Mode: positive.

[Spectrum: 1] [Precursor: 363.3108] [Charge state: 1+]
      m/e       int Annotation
  56.9384        31
  60.9093        40
  68.9120        33
  89.0599      1000
  90.0628        39
  90.9768        48
  97.0650        82  C6H9O+
  98.9664        36
  99.0439        92 C5H7O2+
 101.0599        80 C5H9O2+
 107.0704        93 C4H11O3+
 107.9669       490
 115.0752        44 C6H11O2+
 123.0807        48 C8H11O+
 132.9624        44
 133.0865       528
 151.0968       140 C6H15O4+
 169.0859        47
 177.1121        41
 195.1230       160 C8H19O5+
 213.2696        37
 347.3981        39
ID: Tentatively 3,6,9,12-Tetraoxatetracosan-1-ol, CCCCCCCCCCCCOCCOCCOCCOCCO or a related isomer (C20H42O5, [M+H]+). RT 384 s.
Structure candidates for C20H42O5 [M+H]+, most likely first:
3,6,9,12-Tetraoxatetracosan-1-ol, CCCCCCCCCCCCOCCOCCOCCOCCO (60%)
none of these (40%)

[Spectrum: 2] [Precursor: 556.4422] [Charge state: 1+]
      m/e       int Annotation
  57.0704       237   C4H9+
  67.0968        21
  69.0703        22
  69.8989        23
  71.0860       198  C5H11+
  73.0652        60  C4H9O+
  74.0969        23
  85.1014       138  C6H13+
  87.0443        31
  89.0599      1000 C4H9O2+
 107.9669        82
 117.0911        26
 123.0806        26
 133.0863       438 C6H13O3+
 177.1125        87 C8H17O4+
 236.8068        27
 299.1637        28
 399.7482        27
ID: Likely Octaethylene glycol monododecyl ether, CCCCCCCCCCCCOCCOCCOCCOCCOCCOCCOCCOCCO or a close isomer (C28H58O9, [M+NH4]+). Class: Organooxygen compounds. RT 386 s.
Structure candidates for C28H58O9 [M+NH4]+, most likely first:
Octaethylene glycol monododecyl ether, CCCCCCCCCCCCOCCOCCOCCOCCOCCOCCOCCOCCO (74%)
none of these (26%)

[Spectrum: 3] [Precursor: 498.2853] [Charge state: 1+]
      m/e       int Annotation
  60.9109        34
  71.0495        74  C4H7O+
  81.0704        36
  89.0597        41
  97.0650        84  C6H9O+
 107.9673        95
 165.0914      1000 C10H13O2+
 177.0657        49
 187.1117        43 C13H15O+
 215.1081        83 C14H15O2+
 229.1592       399 C16H21O+
 230.1622        62
 247.1700       313 C16H23O2+
 256.1471        40
 257.1545       137 C17H21O2+
 297.8035        37
 314.1873       249
 351.1968        76 C23H27O3+
 355.1555        46 C21H23O5+
 393.2429       419 C26H33O3+
 394.2480        73
 421.2387       128 C27H33O4+
 463.2481        61 C29H35O5+
ID: Ion C29H40NO6+, likely [M+NH4]+ of C29H36O6; structure open. RT 386 s.

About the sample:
Organism or sample type: Homo sapiens
Mass spectrometer: Q Exactive
Study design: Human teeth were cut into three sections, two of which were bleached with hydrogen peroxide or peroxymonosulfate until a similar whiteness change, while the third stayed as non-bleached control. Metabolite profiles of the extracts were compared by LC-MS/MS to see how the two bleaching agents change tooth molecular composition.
Treatment: peroxymonosulfate bleaching
Method: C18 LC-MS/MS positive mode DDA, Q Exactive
Material: tooth crown (enamel and dentin)
Title: phase 3 300 human teeth samples
